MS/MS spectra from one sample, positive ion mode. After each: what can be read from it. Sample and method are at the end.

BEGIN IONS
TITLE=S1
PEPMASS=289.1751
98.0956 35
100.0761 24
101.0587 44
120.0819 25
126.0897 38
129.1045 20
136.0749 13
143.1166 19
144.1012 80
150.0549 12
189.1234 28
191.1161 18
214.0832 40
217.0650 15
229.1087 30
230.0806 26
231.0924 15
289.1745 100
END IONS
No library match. No confident formula. Precursor loses C6H10O4 to 143.1166. By mass alone: 100.0761 C5H10NO+, 98.0956 C6H12N+. Retention time: 0.7 min.

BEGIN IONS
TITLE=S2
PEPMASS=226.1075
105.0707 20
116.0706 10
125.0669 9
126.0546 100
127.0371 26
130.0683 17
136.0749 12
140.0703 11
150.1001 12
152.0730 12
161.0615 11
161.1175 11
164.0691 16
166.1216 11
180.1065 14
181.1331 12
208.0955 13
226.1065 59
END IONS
C11H16NO4+; most likely C11H15NO4 as [M+H]+. No structure assigned. Retention time: 0.7 min.
Assigned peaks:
m/z 226.1065 C11H16NO4+ precursor
m/z 208.0955 C11H14NO3+ (loss of H2O)
m/z 164.0691 C9H10NO2+ (loss of C2H6O2)
m/z 140.0703 C7H10NO2+ (loss of C4H6O2)
m/z 136.0749 C8H10NO+ (loss of C3H6O3)
m/z 126.0546 C6H8NO2+
m/z 116.0706 C5H10NO2+
m/z 105.0707 C8H9+

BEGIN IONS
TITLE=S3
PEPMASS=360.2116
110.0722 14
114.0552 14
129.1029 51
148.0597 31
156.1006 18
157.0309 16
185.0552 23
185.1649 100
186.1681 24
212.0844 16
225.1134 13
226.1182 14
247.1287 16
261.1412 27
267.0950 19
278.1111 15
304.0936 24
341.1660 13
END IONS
Tentative composition C16H30N3O6+. A better scan would help confirm this. Retention time: 0.7 min.
Assigned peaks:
m/z 247.1287 C10H19N2O5+
m/z 226.1182 C10H16N3O3+
m/z 225.1134 C15H15NO+•
m/z 185.1649 C10H21N2O+
m/z 185.0552 C7H9N2O4+
m/z 156.1006 C8H14NO2+
m/z 148.0597 C5H10NO4+
m/z 129.1029 C6H13N2O+
m/z 114.0552 C5H8NO2+

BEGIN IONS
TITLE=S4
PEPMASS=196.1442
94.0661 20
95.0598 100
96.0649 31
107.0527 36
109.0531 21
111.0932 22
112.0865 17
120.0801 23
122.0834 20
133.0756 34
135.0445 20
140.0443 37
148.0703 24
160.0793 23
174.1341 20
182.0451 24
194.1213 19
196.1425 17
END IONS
Tentative composition C10H18N3O+. A better scan would help confirm this. Some main peaks are unassigned, so the spectrum may be mixed. Retention time: 0.8 min.

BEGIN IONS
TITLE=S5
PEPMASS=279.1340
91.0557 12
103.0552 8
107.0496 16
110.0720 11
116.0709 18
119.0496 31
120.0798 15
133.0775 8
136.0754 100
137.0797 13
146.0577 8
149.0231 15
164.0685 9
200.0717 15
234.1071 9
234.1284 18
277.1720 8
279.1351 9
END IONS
C14H19N2O4+; most likely C14H18N2O4 as [M+H]+. No structure assigned. Class: Carboxylic acids and derivatives. A better scan would help confirm this. Retention time: 0.8 min.
Assigned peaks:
m/z 279.1351 C14H19N2O4+ precursor
m/z 200.0717 C12H10NO2+ (loss of C2H9NO2)
m/z 149.0231 C8H5O3+
m/z 136.0754 C8H10NO+
m/z 120.0798 C8H10N+
m/z 119.0496 C8H7O+
m/z 116.0709 C5H10NO2+
m/z 107.0496 C7H7O+
m/z 103.0552 C8H7+

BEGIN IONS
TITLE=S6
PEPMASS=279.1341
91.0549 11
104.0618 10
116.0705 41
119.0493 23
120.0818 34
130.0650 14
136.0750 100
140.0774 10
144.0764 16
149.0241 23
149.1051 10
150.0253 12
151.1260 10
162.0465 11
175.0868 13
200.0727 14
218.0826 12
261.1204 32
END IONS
C14H19N2O4+; most likely C14H18N2O4 as [M+H]+. No structure assigned. A better scan would help confirm this. Retention time: 0.8 min.
Assigned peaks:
m/z 175.0868 C10H11N2O+
m/z 149.0241 C8H5O3+
m/z 136.0750 C8H10NO+
m/z 130.0650 C9H8N+
m/z 119.0493 C8H7O+
m/z 116.0705 C5H10NO2+
m/z 104.0618 C8H8+•
m/z 91.0549 C7H7+

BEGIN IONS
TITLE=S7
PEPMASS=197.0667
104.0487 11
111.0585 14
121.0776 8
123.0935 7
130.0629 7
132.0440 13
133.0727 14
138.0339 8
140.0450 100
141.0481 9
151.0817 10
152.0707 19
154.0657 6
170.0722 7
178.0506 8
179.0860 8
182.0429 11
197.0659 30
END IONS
C7H9N4O3+; most likely C7H8N4O3 as [M+H]+. No structure assigned. Retention time: 0.9 min.
Ranked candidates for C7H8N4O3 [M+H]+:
1,9-dimethyluric acid, Cn1c(=O)[nH]c2c([nH]c(=O)n2C)c1=O 0.06
1,7-dimethyluric acid, Cn1c(=O)[nH]c2[nH]c(=O)n(C)c2c1=O 0.05
other 0.89
Assigned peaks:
m/z 197.0659 C7H9N4O3+ precursor
m/z 182.0429 C6H6N4O3+•
m/z 140.0450 C5H6N3O2+ (loss of C2H3NO)

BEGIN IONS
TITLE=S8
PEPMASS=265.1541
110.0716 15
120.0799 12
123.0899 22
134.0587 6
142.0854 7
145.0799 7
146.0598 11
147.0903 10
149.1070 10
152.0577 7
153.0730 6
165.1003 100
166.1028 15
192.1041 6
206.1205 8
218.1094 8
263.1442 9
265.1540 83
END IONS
C14H21N2O3+; most likely C14H20N2O3 as [M+H]+. No structure assigned. Retention time: 0.9 min.

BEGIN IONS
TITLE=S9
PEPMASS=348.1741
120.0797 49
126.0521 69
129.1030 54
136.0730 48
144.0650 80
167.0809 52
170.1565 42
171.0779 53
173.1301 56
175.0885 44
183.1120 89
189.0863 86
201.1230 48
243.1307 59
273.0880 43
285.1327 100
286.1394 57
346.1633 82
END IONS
C14H26N3O7+; most likely C14H25N3O7 as [M+H]+. No structure assigned. Retention time: 0.9 min.
Ranked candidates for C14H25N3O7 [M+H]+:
Ser-Glu-Ile, CCC(C)C(NC(=O)C(CCC(=O)O)NC(=O)C(N)CO)C(=O)O 0.08
Ser-Glu-Leu, CC(C)CC(NC(=O)C(CCC(=O)O)NC(=O)C(N)CO)C(=O)O 0.03
other 0.89
Assigned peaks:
m/z 286.1394 C12H20N3O5+ (loss of C2H6O2)
m/z 201.1230 C9H17N2O3+
m/z 189.0863 C7H13N2O4+
m/z 183.1120 C9H15N2O2+
m/z 171.0779 C10H9N3+•
m/z 167.0809 C8H11N2O2+
m/z 144.0650 C6H10NO3+
m/z 129.1030 C6H13N2O+
m/z 120.0797 C8H10N+

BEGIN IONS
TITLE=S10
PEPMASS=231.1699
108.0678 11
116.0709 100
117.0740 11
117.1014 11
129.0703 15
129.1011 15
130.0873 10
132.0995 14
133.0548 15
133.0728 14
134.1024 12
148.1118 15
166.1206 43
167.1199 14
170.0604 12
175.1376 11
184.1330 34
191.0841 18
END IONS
Tentative composition C11H23N2O3+. Retention time: 0.9 min.

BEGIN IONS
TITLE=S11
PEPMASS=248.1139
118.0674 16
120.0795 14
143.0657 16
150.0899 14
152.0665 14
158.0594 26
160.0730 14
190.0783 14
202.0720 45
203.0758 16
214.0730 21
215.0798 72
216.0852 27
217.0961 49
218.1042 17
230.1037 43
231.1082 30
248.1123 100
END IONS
C11H14N5O2+; most likely C11H13N5O2 as [M+H]+. No structure assigned. A better scan would help confirm this. Retention time: 0.9 min.
Ranked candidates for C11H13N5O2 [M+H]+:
CC(CO)c1cn2c3nc[nH]c3c(=O)n(C)c2n1 (in silico) 0.12
other 0.88
Assigned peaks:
m/z 248.1123 C11H14N5O2+ precursor
m/z 230.1037 C11H12N5O+ (loss of H2O)
m/z 218.1042 C10H12N5O+ (loss of CH2O)
m/z 217.0961 C10H11N5O+•
m/z 215.0798 C10H9N5O+•
m/z 214.0730 C10H8N5O+ (loss of CH6O)
m/z 202.0720 C9H8N5O+ (loss of C2H6O)
m/z 160.0730 C8H8N4+•
m/z 120.0795 C8H10N+

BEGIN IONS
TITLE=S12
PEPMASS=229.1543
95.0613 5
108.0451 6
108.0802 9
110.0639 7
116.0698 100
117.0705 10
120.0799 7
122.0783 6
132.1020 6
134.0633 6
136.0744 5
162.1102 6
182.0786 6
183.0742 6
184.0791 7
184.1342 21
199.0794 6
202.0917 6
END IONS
C11H21N2O3+; most likely C11H20N2O3 as [M+H]+. No structure assigned. Retention time: 1.0 min.
Assigned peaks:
m/z 184.1342 C10H18NO2+ (loss of CH3NO)
m/z 136.0744 C8H10NO+ (loss of C3H11NO2)
m/z 132.1020 C6H14NO2+ (loss of C5H7NO)
m/z 120.0799 C8H10N+
m/z 116.0698 C5H10NO2+
m/z 108.0802 C7H10N+
m/z 108.0451 C6H6NO+
m/z 95.0613 C5H7N2+

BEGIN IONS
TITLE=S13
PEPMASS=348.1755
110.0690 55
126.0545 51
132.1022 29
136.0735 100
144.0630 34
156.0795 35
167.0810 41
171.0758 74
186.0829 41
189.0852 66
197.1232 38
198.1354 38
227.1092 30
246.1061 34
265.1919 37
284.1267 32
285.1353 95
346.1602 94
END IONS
C14H26N3O7+; most likely C14H25N3O7 as [M+H]+. No structure assigned. A better scan would help confirm this. Retention time: 1.0 min.
Ranked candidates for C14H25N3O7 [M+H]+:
Ser-Glu-Ile, CCC(C)C(NC(=O)C(CCC(=O)O)NC(=O)C(N)CO)C(=O)O 0.07
Ser-Glu-Leu, CC(C)CC(NC(=O)C(CCC(=O)O)NC(=O)C(N)CO)C(=O)O 0.03
other 0.90
Assigned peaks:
m/z 246.1061 C9H16N3O5+
m/z 189.0852 C7H13N2O4+
m/z 171.0758 C7H11N2O3+
m/z 167.0810 C8H11N2O2+
m/z 156.0795 C11H10N+
m/z 132.1022 C6H14NO2+
m/z 126.0545 C6H8NO2+

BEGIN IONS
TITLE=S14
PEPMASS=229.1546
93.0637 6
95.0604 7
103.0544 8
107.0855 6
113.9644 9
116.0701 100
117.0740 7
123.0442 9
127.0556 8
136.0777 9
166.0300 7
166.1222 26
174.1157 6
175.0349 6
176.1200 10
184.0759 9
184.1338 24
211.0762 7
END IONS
Tentative composition C11H21N2O3+. Retention time: 1.0 min.
Assigned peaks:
m/z 184.1338 C10H18NO2+ (loss of CH3NO)
m/z 166.1222 C10H16NO+ (loss of CH5NO2)
m/z 123.0442 C7H7O2+
m/z 116.0701 C5H10NO2+
m/z 107.0855 C8H11+
m/z 103.0544 C8H7+
m/z 95.0604 C5H7N2+

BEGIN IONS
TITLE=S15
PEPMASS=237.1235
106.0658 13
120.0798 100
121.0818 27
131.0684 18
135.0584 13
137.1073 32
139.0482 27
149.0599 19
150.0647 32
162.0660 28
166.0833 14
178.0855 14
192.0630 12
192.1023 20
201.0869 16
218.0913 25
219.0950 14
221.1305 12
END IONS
C12H17N2O3+; most likely C12H16N2O3 as [M+H]+. No structure assigned. Retention time: 1.0 min.

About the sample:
The study covers: Homo sapiens, Rattus norvegicus
Instrument: maXis
Preparation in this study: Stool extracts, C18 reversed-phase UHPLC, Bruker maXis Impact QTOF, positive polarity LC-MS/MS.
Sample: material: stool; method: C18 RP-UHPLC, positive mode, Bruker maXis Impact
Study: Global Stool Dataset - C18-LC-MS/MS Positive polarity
